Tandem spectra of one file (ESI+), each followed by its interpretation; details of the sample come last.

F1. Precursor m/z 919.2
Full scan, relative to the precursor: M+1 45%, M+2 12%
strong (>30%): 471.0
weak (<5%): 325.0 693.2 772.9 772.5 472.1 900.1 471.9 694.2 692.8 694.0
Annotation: [2M+Na]+ of C21H20O11; probably quercitrin, CC1OC(Oc2c(-c3ccc(O)c(O)c3)oc3cc(O)cc(O)c3c2=O)C(O)C(O)C1O or a near isomer. Class: Flavonoids. This ion alone may not settle the call. (p = 0.75). tR 2473 s. Energy setting: 35.

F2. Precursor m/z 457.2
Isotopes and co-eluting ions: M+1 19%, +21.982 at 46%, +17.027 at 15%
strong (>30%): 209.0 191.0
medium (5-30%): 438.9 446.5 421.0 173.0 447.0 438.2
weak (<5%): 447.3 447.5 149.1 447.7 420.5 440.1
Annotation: Ion formula probably C22H33O10+. This spectrum alone may not be enough to confirm it. tR 2594 s. Energy setting: 35.

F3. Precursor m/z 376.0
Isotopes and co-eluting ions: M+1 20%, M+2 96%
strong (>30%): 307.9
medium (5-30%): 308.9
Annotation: Ion formula probably C15H17Cl3N3O2+. A better scan would help confirm this. tR 2447 s. Energy setting: 35.

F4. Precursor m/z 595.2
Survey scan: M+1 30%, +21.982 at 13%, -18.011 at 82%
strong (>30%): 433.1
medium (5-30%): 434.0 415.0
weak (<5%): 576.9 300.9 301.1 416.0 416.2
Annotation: Ion formula probably C27H31O15+. This spectrum alone may not be enough to confirm it. tR 2629 s. Energy setting: 35.

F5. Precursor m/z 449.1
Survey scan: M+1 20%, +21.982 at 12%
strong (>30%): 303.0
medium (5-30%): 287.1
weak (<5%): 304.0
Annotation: Composition C21H21O11+; not identified further. A better scan would help confirm this. tR 2452 s. Energy setting: 35.

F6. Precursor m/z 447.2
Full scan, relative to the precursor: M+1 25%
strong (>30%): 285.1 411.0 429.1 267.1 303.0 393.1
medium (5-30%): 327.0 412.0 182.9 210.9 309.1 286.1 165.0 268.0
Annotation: Ion formula probably C21H35O10+. This spectrum alone may not be enough to confirm it. tR 2623 s. Energy setting: 35.

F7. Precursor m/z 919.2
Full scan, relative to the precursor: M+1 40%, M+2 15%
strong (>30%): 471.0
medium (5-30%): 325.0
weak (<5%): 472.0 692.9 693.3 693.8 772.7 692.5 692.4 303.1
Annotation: [2M+Na]+ of C21H20O11; probably quercitrin, CC1OC(Oc2c(-c3ccc(O)c(O)c3)oc3cc(O)cc(O)c3c2=O)C(O)C(O)C1O or a near isomer. Class: Flavonoids. This ion alone may not settle the call. (p = 0.76). tR 2462 s. Energy setting: 35.

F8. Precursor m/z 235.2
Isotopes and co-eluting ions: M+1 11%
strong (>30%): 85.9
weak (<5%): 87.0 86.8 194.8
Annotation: Ion formula probably C14H23N2O+. This spectrum alone may not be enough to confirm it. tR 2656 s. Energy setting: 35.

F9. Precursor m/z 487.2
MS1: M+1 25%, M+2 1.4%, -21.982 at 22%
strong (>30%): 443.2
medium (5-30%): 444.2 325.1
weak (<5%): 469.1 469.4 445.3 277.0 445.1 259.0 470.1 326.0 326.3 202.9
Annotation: Ion formula probably C21H36NaO11+. This spectrum alone may not be enough to confirm it. tR 2616 s. Energy setting: 35.

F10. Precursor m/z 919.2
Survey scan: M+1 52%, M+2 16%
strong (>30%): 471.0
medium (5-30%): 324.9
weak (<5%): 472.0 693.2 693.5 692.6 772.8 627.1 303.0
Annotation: [2M+Na]+ of C21H20O11; probably quercitrin, CC1OC(Oc2c(-c3ccc(O)c(O)c3)oc3cc(O)cc(O)c3c2=O)C(O)C(O)C1O or a near isomer. Class: Flavonoids. This ion alone may not settle the call. (p = 0.76). tR 2456 s. Energy setting: 35.

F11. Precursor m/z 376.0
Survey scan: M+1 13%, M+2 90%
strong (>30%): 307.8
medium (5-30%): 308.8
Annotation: Ion formula probably C15H17Cl3N3O2+. A better scan would help confirm this. tR 2614 s. Energy setting: 35.

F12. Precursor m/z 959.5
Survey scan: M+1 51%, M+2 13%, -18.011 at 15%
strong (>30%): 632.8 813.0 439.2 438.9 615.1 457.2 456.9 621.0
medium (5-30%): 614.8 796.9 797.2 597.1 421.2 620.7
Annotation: Ion formula probably C48H79O19+. This spectrum alone may not be enough to confirm it. tR 2567 s. Energy setting: 35.

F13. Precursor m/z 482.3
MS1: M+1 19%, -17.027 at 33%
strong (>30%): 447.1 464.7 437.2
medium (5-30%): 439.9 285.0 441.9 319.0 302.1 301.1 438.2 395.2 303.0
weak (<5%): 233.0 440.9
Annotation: Ion formula probably C21H40NO11+. This spectrum alone may not be enough to confirm it. tR 2617 s. Energy setting: 35.

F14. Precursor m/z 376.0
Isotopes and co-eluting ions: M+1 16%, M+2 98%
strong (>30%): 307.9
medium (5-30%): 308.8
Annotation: Ion formula probably C15H17Cl3N3O2+. A better scan would help confirm this. tR 2522 s. Energy setting: 35.

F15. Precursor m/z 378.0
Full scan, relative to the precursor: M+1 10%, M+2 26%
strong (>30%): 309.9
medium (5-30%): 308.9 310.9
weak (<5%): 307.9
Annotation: Ion formula probably C15H17Cl3N3O2+. The selected precursor is its M+2 isotope peak. tR 2512 s. Energy setting: 35.

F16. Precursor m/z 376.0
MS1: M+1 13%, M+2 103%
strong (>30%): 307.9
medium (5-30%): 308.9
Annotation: Ion formula probably C15H17Cl3N3O2+. A better scan would help confirm this. tR 2733 s. Energy setting: 35.

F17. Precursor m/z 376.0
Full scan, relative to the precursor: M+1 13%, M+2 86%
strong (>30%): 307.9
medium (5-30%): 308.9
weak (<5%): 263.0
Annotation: Ion formula probably C15H17Cl3N3O2+. A better scan would help confirm this. tR 2721 s. Energy setting: 35.

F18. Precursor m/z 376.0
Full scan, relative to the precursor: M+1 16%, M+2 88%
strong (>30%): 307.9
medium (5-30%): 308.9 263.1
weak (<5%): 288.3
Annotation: Ion formula probably C15H17Cl3N3O2+. A better scan would help confirm this. tR 2715 s. Energy setting: 35.

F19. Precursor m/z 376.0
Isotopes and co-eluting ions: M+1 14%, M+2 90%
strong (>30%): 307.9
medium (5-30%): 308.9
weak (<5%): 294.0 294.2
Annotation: Ion formula probably C15H17Cl3N3O2+. A better scan would help confirm this. tR 2628 s. Energy setting: 35.

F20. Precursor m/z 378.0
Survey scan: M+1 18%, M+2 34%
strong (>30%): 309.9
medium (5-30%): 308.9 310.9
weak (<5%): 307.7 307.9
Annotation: Ion formula probably C15H17Cl3N3O2+. The selected precursor is its M+2 isotope peak. tR 2506 s. Energy setting: 35.

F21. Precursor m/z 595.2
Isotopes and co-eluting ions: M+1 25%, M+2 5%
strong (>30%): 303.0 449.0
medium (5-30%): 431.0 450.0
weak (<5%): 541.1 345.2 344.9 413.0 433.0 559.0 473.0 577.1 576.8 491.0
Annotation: Ion formula probably C27H31O15+. This spectrum alone may not be enough to confirm it. tR 2466 s. Energy setting: 35.

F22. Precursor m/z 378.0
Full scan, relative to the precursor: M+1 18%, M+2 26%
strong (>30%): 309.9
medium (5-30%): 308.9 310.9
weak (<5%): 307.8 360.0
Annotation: Ion formula probably C15H17Cl3N3O2+. The selected precursor is its M+2 isotope peak. tR 2450 s. Energy setting: 35.

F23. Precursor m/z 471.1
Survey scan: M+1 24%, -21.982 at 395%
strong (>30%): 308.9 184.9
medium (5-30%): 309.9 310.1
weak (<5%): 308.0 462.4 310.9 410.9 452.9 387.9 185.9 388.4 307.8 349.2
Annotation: Ion formula probably C21H20NaO11+. This ion alone may not settle the call. tR 2438 s. Energy setting: 35.

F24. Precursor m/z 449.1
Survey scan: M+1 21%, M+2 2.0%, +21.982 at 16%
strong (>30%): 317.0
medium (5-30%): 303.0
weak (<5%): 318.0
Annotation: Composition C21H21O11+; not identified further. Class: Flavonoids. A better scan would help confirm this. (p = 0.97). tR 2481 s. Energy setting: 35.

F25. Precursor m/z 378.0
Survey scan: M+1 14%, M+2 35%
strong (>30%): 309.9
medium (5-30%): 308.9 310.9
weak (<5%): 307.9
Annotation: Ion formula probably C15H17Cl3N3O2+. The selected precursor is its M+2 isotope peak. tR 2500 s. Energy setting: 35.

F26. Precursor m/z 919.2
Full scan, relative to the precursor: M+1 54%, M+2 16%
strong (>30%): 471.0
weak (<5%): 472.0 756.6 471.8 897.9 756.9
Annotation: [2M+Na]+ of C21H20O11; a weak lead is Luteolin-7-glucoside, O=c1cc(-c2ccc(O)c(O)c2)oc2cc(OC3OC(CO)C(O)C(O)C3O)cc(O)c12 or something close to it. This ion alone may not settle the call. (p = 0.52). tR 2439 s. Energy setting: 35.

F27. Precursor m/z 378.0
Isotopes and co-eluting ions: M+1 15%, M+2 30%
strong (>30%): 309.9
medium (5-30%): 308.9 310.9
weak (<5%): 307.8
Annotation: Ion formula probably C15H17Cl3N3O2+. The selected precursor is its M+2 isotope peak. tR 2494 s. Energy setting: 35.

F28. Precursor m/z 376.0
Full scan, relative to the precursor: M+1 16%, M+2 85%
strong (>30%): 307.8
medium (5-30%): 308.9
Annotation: Ion formula probably C15H17Cl3N3O2+. A better scan would help confirm this. tR 2596 s. Energy setting: 35.

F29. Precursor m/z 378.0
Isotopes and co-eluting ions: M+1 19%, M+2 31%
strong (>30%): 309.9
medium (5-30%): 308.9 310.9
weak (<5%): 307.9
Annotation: Ion formula probably C15H17Cl3N3O2+. The selected precursor is its M+2 isotope peak. tR 2437 s. Energy setting: 35.

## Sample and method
Study organism: Lotus japonicus
Mass spectrometer: LTQ-FT (Thermo Fisher Scientific)
Sample: ecotype: MG-20; organism: Lotus japonicus; tissue: stem
Study: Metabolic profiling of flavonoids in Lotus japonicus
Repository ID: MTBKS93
